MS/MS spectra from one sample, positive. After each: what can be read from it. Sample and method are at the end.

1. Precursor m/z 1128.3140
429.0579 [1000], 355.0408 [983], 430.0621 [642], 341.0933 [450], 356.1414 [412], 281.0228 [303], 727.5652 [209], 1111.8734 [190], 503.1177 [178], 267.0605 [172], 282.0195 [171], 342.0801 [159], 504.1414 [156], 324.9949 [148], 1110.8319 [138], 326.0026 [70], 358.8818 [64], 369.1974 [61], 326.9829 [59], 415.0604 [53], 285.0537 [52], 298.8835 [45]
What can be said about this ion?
Likely siloxane background ion. This scan alone may not settle the call. RT 25.5 min.

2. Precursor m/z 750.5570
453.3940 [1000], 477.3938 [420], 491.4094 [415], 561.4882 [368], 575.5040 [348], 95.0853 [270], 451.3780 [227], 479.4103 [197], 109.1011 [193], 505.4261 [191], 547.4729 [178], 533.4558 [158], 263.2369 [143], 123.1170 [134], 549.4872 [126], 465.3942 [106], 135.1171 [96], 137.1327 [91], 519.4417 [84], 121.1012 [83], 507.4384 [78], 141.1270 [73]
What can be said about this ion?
By mass alone: 141.1270 C9H17O+, 137.1327 C10H17+, 135.1171 C10H15+, 123.1170 C9H15+, 121.1012 C9H13+, 109.1011 C8H13+, 95.0853 C7H11+. Ranked ion formulas (unconfirmed): C47H77NO4P+, score 0.09. RT 25.6 min.

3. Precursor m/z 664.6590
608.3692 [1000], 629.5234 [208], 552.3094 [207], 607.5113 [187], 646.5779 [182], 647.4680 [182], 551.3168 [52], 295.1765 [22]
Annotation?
Composition C43H86NO3+; not identified further. This scan alone may not settle the call. Some main peaks are unassigned, so the spectrum may be mixed. RT 25.7 min.

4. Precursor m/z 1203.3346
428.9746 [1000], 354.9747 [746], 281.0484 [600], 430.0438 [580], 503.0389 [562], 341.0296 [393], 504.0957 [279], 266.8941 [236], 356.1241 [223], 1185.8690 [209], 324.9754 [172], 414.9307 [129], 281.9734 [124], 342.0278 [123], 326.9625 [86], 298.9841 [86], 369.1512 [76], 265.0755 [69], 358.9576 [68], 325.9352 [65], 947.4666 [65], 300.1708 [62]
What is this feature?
Likely siloxane background ion. This scan alone may not settle the call. RT 25.7 min.

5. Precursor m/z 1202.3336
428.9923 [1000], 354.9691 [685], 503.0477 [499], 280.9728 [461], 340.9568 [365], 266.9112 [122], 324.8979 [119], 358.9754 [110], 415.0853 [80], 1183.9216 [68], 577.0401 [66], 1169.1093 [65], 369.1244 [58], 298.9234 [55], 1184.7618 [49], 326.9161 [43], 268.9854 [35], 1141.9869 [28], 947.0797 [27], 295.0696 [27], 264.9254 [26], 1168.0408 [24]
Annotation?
Likely siloxane background ion. This scan alone may not settle the call. RT 25.8 min.

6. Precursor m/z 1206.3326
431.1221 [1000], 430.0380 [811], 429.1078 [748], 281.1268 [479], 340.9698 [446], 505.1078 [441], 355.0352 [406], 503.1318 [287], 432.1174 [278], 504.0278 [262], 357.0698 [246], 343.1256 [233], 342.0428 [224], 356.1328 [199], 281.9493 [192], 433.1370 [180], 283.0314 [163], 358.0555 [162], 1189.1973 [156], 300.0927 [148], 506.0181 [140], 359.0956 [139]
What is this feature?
Likely siloxane background ion. This scan alone may not settle the call. RT 25.8 min.

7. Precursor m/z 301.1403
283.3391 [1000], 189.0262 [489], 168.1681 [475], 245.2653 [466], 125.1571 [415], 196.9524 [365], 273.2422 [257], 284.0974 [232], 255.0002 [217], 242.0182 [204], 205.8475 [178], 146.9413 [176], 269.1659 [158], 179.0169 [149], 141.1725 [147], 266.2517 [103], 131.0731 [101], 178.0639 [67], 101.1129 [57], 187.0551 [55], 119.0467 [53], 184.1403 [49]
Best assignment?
Tentative composition C16H22NaO4+. This scan alone may not settle the call. RT 25.8 min.

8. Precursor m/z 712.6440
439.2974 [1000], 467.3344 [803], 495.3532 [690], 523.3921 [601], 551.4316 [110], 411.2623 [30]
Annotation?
Composition C43H86NO6+; not identified further. This scan alone may not settle the call. Some main peaks are unassigned, so the spectrum may be mixed. RT 25.9 min.

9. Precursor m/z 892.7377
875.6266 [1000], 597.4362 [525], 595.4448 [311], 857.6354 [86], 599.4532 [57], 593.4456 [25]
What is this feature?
Tentative composition C57H98NO6+. Some main peaks are unassigned, so the spectrum may be mixed. RT 25.9 min.

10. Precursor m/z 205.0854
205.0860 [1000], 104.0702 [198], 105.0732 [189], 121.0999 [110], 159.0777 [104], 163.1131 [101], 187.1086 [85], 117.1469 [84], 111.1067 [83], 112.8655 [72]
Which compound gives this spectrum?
Tentative composition C12H13O3+. This scan alone may not settle the call. RT 25.9 min.

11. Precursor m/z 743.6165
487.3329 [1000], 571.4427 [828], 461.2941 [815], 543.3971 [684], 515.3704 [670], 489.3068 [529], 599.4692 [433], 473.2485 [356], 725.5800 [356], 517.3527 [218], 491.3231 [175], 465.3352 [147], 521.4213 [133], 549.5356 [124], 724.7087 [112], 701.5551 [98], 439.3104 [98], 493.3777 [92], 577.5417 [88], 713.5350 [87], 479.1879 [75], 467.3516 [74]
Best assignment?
Tentative composition C45H84NaO6+. This scan alone may not settle the call. RT 25.9 min.

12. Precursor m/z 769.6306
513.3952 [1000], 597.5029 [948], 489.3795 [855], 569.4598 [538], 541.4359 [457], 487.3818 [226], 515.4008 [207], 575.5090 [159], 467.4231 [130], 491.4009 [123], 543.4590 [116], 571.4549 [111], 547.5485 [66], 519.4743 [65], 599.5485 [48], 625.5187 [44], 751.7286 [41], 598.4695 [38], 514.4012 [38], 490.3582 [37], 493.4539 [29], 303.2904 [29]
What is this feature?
Tentative composition C47H86NaO6+. This scan alone may not settle the call. RT 26.0 min.

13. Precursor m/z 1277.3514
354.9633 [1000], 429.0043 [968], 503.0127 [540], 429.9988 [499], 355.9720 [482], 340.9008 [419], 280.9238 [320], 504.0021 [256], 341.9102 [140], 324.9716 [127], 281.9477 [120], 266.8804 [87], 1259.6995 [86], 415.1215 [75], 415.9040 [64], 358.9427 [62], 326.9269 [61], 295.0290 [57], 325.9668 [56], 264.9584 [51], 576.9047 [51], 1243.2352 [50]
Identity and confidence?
Likely siloxane background ion. This scan alone may not settle the call. RT 26.0 min.

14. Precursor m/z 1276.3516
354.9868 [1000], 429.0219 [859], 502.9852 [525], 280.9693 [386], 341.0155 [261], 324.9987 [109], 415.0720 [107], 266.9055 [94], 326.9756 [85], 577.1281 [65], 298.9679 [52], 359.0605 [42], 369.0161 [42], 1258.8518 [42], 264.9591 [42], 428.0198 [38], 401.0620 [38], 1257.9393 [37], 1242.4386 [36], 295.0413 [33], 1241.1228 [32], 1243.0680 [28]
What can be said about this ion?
Likely siloxane background ion. This scan alone may not settle the call. RT 26.1 min.

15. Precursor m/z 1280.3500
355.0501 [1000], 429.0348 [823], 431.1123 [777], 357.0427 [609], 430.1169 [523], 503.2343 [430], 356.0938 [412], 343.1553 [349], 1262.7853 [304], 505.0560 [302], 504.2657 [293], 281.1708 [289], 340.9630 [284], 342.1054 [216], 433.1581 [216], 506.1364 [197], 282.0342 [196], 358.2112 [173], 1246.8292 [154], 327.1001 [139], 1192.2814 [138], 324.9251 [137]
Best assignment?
Likely siloxane background ion. This scan alone may not settle the call. RT 26.1 min.

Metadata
Sample origin: Homo sapiens
Acquired on: LTQ Velos ETD
Material: blood plasma
Clinical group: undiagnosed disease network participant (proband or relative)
Method: LC-MS/MS lipidomics positive mode
Study: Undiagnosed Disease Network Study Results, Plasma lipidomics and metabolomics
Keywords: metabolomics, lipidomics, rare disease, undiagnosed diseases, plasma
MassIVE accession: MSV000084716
